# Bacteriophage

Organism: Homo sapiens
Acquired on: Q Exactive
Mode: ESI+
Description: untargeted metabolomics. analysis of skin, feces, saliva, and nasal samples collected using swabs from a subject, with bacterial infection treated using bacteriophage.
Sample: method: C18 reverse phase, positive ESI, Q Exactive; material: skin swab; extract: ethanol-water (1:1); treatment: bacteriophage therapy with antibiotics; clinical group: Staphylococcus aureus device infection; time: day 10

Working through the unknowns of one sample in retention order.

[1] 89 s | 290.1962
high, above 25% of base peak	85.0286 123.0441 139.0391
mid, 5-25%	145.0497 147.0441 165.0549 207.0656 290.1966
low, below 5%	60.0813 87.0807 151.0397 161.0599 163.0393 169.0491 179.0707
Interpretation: Ion formula probably C14H28NO5+. The call may need more than this one scan. Confidence 0.56.

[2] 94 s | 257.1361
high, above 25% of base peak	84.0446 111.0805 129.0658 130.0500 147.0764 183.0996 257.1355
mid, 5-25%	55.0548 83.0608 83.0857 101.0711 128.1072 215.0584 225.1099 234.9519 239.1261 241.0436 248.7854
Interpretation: Composition C11H22NaO5+; not identified further. A better scan would help confirm this. Some main peaks are unassigned, so the spectrum may be mixed.

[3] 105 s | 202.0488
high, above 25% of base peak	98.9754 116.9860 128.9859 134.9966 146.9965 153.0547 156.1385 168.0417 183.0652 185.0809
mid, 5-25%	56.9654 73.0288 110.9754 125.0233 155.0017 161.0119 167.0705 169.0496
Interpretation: Fragments with one fitting formula: 153.0547 C8H9O3+, 125.0233 C6H5O3+, 73.0288 C3H5O2+.

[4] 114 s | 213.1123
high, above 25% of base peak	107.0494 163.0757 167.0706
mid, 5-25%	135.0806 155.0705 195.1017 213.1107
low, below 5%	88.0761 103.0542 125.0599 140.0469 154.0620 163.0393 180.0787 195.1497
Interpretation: Fragment formulas: 167.0706 C9H11O3+, 163.0757 C10H11O2+, 107.0494 C7H7O+. Tentatively 4-(3-hydroxypropyl)-2,6-dimethoxyphenol, COc1cc(CCCO)cc(OC)c1O (C11H16O4, [M+H]+). Confidence 0.67.
Structure candidates for C11H16O4 [M+H]+, most likely first: 4-(3-hydroxypropyl)-2,6-dimethoxyphenol, COc1cc(CCCO)cc(OC)c1O, p=0.67; other, p=0.33

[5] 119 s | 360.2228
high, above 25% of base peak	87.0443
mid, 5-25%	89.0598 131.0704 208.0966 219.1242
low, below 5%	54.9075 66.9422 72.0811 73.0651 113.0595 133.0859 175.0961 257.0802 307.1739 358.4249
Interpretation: Ion formula probably C14H34NO9+. This ion alone may not settle the call. Confidence 0.86.

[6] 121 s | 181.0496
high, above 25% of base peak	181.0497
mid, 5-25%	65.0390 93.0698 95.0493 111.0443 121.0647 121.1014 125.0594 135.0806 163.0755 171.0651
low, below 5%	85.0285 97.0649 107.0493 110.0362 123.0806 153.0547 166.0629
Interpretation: Fragments: 125.0594 C7H9O2+, 111.0443 C6H7O2+, 95.0493 C6H7O+, 65.0390 C5H5+. Composition C9H9O4+; not identified further. Confidence 1.00.

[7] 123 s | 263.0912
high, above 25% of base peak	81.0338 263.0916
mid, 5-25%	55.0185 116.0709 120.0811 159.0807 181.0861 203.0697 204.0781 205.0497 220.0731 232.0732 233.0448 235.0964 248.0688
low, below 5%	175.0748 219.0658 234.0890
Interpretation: Losses from the precursor: CO to 235.0964. Fragments with one fitting formula: 120.0811 C8H10N+, 116.0709 C5H10NO2+, 81.0338 C5H5O+.

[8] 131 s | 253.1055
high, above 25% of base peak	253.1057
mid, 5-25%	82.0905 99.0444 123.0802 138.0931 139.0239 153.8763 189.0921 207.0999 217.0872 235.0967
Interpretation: Losses from the precursor: CH2O2 to 207.0999. Fragments with one fitting formula: 123.0802 C8H11O+, 99.0444 C5H7O2+.

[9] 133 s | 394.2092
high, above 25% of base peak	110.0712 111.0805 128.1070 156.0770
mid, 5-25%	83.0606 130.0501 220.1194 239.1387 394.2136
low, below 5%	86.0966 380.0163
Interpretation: Main product ions: 156.0770 C6H10N3O2+, 111.0805 C7H11O+, 110.0712 C5H8N3+. C18H28N5O5+; most likely C18H27N5O5 as [M+H]+. No structure assigned. Confidence 0.80.
Structure candidates for C18H27N5O5 [M+H]+, most likely first: CCCCC=CC(=O)NC(CCC(N)=O)C(=O)NC(Cc1cnc[nH]1)C(=O)O (in silico), p=0.13; other, p=0.87

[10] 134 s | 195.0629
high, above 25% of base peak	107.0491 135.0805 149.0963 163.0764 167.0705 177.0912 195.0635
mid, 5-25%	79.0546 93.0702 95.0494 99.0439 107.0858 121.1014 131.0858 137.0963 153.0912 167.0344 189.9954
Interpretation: Ion formula probably C8H12NaO4+. A better scan would help confirm this.

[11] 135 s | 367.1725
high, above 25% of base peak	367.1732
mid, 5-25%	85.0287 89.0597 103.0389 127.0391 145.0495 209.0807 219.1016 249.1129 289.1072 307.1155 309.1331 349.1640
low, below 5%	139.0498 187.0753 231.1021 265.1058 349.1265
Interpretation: Ion formula probably C17H28NaO7+. A better scan would help confirm this. Confidence 0.77.

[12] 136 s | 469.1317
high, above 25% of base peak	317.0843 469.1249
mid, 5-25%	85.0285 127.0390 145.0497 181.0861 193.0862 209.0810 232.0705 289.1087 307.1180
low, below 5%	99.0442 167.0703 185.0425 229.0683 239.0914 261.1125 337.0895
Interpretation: Losses from the precursor: C5H8O4 to 337.0895. Fragments with one fitting formula: 145.0497 C6H9O4+, 127.0390 C6H7O3+, 99.0442 C5H7O2+, 85.0285 C4H5O2+.

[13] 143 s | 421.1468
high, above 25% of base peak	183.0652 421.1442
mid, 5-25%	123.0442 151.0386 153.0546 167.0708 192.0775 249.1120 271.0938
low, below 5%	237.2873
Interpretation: Formula candidates: C19H26NaO9+, score 0.65. If right, neutral C19H26O9, [M+Na]+. Under C19H26NaO9+: assigned ions: 249.1120 C14H17O4+, 183.0652 C9H11O4+, 123.0442 C7H7O2+.

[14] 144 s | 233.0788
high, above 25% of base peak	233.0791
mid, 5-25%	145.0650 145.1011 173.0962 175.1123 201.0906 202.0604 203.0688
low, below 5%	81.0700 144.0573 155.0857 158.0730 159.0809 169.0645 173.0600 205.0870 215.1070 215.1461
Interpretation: Fragment formulas: 203.0688 C10H12NaO3+, 159.0809 C11H11O+, 145.0650 C10H9O+. C11H14NaO4+; most likely C11H14O4 as [M+Na]+. No structure assigned. Confidence 0.72.
Structure candidates for C11H14O4 [M+Na]+, most likely first: Sinapyl alcohol, COc1cc(C=CCO)cc(OC)c1O, p=0.11; other, p=0.89

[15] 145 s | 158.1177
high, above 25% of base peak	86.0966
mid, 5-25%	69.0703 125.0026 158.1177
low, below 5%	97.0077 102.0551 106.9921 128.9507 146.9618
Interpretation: Composition C8H16NO2+; not identified further. A better scan would help confirm this. Confidence 0.97.

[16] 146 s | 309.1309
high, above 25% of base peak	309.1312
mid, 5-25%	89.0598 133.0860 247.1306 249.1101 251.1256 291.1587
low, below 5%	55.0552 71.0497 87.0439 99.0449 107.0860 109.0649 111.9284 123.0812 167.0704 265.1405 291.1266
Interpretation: Assigned ions: 251.1256 C12H20NaO4+, 89.0598 C4H9O2+. Ion formula probably C14H22NaO6+. Confidence 0.75.

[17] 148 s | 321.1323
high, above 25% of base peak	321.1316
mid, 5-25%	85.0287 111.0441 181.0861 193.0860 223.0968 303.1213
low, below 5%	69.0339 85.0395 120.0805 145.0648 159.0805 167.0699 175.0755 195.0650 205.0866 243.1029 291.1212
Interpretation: Losses from the precursor: H2O to 303.1213, CH2O to 291.1212, C6H10O4 to 175.0755, C6H10O5 to 159.0805. Fragments with one fitting formula: 120.0805 C8H10N+, 111.0441 C6H7O2+, 85.0395 C3H5N2O+, 85.0287 C4H5O2+, 69.0339 C4H5O+.

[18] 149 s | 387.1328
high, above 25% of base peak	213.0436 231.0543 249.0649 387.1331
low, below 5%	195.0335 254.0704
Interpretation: Formula candidates: C14H29O8P2+, score 0.10.

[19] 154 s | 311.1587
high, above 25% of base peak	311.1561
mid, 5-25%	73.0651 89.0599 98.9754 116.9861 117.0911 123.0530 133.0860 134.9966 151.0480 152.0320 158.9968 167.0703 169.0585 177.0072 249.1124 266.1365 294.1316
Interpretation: Losses from the precursor: NH3 to 294.1316, CH3NO to 266.1365. Fragments with one fitting formula: 133.0860 C6H13O3+, 117.0911 C6H13O2+, 89.0599 C4H9O2+, 73.0651 C4H9O+. Often a marker: 133.0860 (polyethylene glycol unit), 89.0599 (polyethylene glycol unit); isomers are possible.

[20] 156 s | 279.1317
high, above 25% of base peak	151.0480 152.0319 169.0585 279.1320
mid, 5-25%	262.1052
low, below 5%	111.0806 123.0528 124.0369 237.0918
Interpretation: Fragments: 262.1052 C12H17NNaO4+, 169.0585 C5H10N2NaO3+, 152.0319 C5H7NNaO3+, 151.0480 C5H8N2NaO2+. C12H20N2NaO4+; most likely C12H20N2O4 as [M+Na]+. No structure assigned. Likely class: Carboxylic acids and derivatives. Confidence 0.85.

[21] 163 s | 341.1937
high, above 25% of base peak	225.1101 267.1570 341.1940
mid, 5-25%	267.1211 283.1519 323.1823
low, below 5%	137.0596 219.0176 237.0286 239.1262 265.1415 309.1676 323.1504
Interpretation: Peaks explained: 283.1519 C13H24NaO5+, 267.1570 C13H24NaO4+, 267.1211 C12H20NaO5+, 225.1101 C10H18NaO4+. C16H30NaO6+; most likely C16H30O6 as [M+Na]+. No structure assigned. Confidence 0.79.

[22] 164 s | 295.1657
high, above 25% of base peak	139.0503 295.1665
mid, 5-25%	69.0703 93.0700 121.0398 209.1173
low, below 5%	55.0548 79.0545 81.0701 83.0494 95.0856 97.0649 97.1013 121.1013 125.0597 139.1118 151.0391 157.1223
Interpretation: Ion formula probably C15H23N2O4+. The call may need more than this one scan. Confidence 0.51.

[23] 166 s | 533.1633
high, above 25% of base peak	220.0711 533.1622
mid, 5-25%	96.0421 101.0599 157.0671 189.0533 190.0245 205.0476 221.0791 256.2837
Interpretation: Fragment formulas: 221.0791 C10H14NaO4+, 205.0476 C9H10NaO4+, 189.0533 C9H10NaO3+. C24H30NaO12+; most likely C24H30O12 as [M+Na]+. No structure assigned. Confidence 0.85.

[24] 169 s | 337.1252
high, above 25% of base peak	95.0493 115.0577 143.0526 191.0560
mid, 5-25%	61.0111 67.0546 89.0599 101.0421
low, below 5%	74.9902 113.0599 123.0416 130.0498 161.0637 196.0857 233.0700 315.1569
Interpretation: C13H25N2O4S2+; most likely C13H24N2O4S2 as [M+H]+. No structure assigned. This ion alone may not settle the call. Confidence 0.77.

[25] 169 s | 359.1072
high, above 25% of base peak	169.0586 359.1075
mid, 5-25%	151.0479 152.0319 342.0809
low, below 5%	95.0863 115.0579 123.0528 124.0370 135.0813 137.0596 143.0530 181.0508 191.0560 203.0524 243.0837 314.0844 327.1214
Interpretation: Fragments: 342.0809 C13H21NNaO4S2+, 169.0586 C5H10N2NaO3+, 152.0319 C5H7NNaO3+, 151.0479 C5H8N2NaO2+. C13H24N2NaO4S2+; most likely C13H24N2O4S2 as [M+Na]+. No structure assigned. Confidence 0.81.
